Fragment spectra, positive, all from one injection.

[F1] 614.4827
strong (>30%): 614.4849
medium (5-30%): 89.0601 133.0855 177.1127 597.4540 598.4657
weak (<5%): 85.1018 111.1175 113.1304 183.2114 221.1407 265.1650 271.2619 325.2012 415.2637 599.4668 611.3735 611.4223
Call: Ion formula C31H68NO10+; adduct and structure open. Estimated probability 0.98. It comes off at 397 s.
Peak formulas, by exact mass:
85.1018 C6H13+
89.0601 C4H9O2+
111.1175 C8H15+
133.0855 C6H13O3+
177.1127 C8H17O4+
183.2114 C13H27+
221.1407 C13H19NO2+•
265.1650 C12H25O6+
271.2619 C17H35O2+
325.2012 C18H29O5+
614.4849 C31H68NO10+ precursor

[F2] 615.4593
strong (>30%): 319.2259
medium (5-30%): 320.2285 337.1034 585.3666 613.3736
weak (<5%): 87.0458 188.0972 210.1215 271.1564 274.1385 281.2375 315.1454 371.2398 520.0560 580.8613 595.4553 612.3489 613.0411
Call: Ion formula C36H64NaO6+; adduct and structure open. A better scan would help confirm this. Estimated probability 0.94. It comes off at 378 s.

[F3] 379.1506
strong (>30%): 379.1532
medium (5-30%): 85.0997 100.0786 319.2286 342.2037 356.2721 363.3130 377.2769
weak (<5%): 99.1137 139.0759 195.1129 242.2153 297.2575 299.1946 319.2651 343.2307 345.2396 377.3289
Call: Losses from the precursor: SO3 to 299.1946. No confident formula. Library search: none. It comes off at 375 s.

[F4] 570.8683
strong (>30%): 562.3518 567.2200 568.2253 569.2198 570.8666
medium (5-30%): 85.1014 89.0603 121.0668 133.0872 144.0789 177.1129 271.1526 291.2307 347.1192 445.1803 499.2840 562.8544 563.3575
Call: By mass alone: 89.0603 C4H9O2+, 85.1014 C6H13+. Possible markers: 89.0603 (polyethylene glycol unit). No confident formula. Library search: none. It comes off at 372 s.

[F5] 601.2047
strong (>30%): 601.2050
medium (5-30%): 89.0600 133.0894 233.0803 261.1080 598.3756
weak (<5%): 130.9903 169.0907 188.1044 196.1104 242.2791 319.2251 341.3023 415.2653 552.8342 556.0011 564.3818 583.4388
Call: Tentative composition C32H34NaO10+. A better scan would help confirm this. It comes off at 377 s.

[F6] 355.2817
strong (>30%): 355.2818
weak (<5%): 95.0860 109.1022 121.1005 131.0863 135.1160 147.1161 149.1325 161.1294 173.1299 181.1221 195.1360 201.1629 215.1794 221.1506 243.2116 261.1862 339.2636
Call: By mass alone: 149.1325 C11H17+, 147.1161 C11H15+, 131.0863 C10H11+, 121.1005 C9H13+, 109.1022 C8H13+, 95.0860 C7H11+. No confident formula. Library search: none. It comes off at 397 s.

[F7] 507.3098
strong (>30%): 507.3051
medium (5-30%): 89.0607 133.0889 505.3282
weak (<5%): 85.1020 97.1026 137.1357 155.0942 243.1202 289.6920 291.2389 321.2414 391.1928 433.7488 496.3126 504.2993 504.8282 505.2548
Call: By mass alone: 89.0607 C4H9O2+, 85.1020 C6H13+. Possible markers: 89.0607 (polyethylene glycol unit). No confident formula. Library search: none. It comes off at 373 s.

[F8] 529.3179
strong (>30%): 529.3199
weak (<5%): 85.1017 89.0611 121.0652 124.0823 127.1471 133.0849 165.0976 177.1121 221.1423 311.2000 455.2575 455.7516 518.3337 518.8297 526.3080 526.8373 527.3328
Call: Tentative composition C31H45O7+. A better scan would help confirm this. It comes off at 372 s.

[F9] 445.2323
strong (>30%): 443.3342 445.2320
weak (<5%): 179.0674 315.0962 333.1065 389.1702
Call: Tentative composition C20H39NaO7P+. Much of the strong signal is not assigned to this ion. It comes off at 396 s.

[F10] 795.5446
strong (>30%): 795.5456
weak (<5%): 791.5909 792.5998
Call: Tentative composition C39H80NaO14+. This ion alone may not settle the call. It comes off at 393 s.

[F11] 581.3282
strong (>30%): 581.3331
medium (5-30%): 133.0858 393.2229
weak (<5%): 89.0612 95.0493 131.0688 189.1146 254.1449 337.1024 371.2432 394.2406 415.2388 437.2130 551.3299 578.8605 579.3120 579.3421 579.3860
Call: Tentative composition C29H50NaO10+. This ion alone may not settle the call. It comes off at 372 s.

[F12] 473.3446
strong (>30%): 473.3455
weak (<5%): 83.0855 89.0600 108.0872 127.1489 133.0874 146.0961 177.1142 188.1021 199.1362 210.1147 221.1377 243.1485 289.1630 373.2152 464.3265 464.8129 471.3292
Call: Tentative composition C24H50NaO7+. A better scan would help confirm this. It comes off at 392 s.

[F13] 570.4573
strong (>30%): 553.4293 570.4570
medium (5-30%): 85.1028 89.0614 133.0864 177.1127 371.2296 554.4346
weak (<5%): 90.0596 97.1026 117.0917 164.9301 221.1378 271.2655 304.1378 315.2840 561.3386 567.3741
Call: Losses from the precursor: NH3 to 553.4293. By mass alone: 133.0864 C6H13O3+. Possible markers: 133.0864 (polyethylene glycol unit). No confident formula. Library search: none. It comes off at 390 s.

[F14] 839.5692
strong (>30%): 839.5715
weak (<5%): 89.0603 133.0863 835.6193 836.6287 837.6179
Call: Tentative composition C41H84NaO15+. This ion alone may not settle the call. It comes off at 392 s.

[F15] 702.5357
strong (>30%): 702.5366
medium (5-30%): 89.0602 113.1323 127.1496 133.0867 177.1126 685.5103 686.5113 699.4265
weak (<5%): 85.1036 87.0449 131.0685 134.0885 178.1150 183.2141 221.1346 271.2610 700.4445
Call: Tentative composition C35H76NO12+. A better scan would help confirm this. Estimated probability 0.73. It comes off at 395 s.
Peak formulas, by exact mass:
87.0449 C4H7O2+
89.0602 C4H9O2+
113.1323 C8H17+
133.0867 C6H13O3+
177.1126 C8H17O4+
685.5103 C35H73O12+
702.5366 C35H76NO12+ precursor
Possible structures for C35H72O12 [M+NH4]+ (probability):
CCCCCCCCCCCCCOCCOCCOCCOCCOCCOCCOCCOCCOCCOCCOCCO, p=0.12
not listed, p=0.88

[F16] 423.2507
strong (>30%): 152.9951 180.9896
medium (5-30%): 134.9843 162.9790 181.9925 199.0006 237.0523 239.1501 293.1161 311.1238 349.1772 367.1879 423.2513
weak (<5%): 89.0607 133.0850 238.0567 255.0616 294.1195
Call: [M+H]+ of C20H39O7P, probably dibutyl 2-dibutoxyphosphorylbutanedioate, CCCCOC(=O)CC(C(=O)OCCCC)P(=O)(OCCCC)OCCCC. Estimated probability 0.76. It comes off at 398 s.
Peak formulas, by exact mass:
89.0607 C4H9O2+
134.9843 C3H4O4P+
152.9951 C3H6O5P+
162.9790 C4H4O5P+
180.9896 C4H6O6P+
199.0006 C4H8O7P+
237.0523 C8H14O6P+
255.0616 C8H16O7P+
293.1161 C12H22O6P+
349.1772 C16H30O6P+
367.1879 C16H32O7P+
423.2513 C20H40O7P+ precursor
Possible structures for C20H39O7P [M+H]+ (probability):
dibutyl 2-dibutoxyphosphorylbutanedioate, CCCCOC(=O)CC(C(=O)OCCCC)P(=O)(OCCCC)OCCCC, p=0.76
not listed, p=0.24

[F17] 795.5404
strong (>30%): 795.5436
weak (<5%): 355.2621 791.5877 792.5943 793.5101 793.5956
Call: Tentative composition C39H80NaO14+. This ion alone may not settle the call. It comes off at 395 s.

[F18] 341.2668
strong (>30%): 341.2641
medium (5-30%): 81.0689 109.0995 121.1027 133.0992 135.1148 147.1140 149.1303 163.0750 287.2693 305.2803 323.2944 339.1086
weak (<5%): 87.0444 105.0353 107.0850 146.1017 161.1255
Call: By mass alone: 107.0850 C8H11+, 87.0444 C4H7O2+. No confident formula. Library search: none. It comes off at 394 s.

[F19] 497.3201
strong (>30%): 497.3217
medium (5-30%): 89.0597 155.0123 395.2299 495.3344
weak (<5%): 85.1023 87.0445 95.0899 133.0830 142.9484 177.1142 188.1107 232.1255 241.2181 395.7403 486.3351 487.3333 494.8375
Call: By mass alone: 89.0597 C4H9O2+, 87.0445 C4H7O2+. Possible markers: 89.0597 (polyethylene glycol unit). No confident formula. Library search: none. It comes off at 380 s.

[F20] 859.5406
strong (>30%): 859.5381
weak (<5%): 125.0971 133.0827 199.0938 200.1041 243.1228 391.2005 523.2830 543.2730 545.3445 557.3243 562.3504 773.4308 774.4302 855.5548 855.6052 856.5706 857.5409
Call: Tentative composition C43H80NaO15+. A better scan would help confirm this. It comes off at 375 s.

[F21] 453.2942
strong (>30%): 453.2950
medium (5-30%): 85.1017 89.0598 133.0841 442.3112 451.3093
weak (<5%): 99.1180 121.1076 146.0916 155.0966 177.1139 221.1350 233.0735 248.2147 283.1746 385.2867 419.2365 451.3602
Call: By mass alone: 146.0916 C5H12N3O2+, 89.0598 C4H9O2+, 85.1017 C6H13+. Possible markers: 89.0598 (polyethylene glycol unit). No confident formula. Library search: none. It comes off at 379 s.

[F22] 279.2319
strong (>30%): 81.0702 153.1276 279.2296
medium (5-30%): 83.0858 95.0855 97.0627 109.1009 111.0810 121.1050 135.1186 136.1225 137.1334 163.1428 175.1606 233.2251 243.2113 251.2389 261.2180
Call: Losses from the precursor: 2 H2O to 243.2113. Ranked ion formulas (unconfirmed): C18H31O2+ (score 0.84, explains 46%). Under C18H31O2+: assigned ions: 243.2113 C18H27+, 153.1276 C10H17O+, 137.1334 C10H17+, 111.0810 C7H11O+, 109.1009 C8H13+, 95.0855 C7H11+, 83.0858 C6H11+, 81.0702 C6H9+. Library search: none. It comes off at 378 s.

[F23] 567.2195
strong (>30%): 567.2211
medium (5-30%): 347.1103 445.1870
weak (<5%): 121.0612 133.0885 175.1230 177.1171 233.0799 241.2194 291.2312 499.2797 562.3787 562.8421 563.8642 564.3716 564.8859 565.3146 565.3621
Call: Tentative composition C29H36NaO10+. Estimated probability 0.88. It comes off at 373 s.
Peak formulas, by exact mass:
347.1103 C16H20NaO7+
445.1870 C24H29O8+
567.2211 C29H36NaO10+ precursor

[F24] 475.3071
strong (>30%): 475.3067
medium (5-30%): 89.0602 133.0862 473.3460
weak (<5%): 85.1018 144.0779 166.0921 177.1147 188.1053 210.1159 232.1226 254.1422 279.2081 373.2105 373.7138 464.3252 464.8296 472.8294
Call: By mass alone: 133.0862 C6H13O3+, 89.0602 C4H9O2+, 85.1018 C6H13+. Possible markers: 133.0862 (polyethylene glycol unit), 89.0602 (polyethylene glycol unit). No confident formula. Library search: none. It comes off at 390 s.

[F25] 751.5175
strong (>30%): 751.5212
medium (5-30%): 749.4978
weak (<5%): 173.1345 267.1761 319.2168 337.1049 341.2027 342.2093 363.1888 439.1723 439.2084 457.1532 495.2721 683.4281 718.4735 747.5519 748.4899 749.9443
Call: Tentative composition C37H76NaO13+. This ion alone may not settle the call. It comes off at 378 s.

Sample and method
Species: Homo sapiens
Mass spectrometer: maXis
Study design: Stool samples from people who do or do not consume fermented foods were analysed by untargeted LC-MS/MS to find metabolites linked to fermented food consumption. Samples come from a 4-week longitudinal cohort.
Run details: material: feces
Project: Danone fermentation study
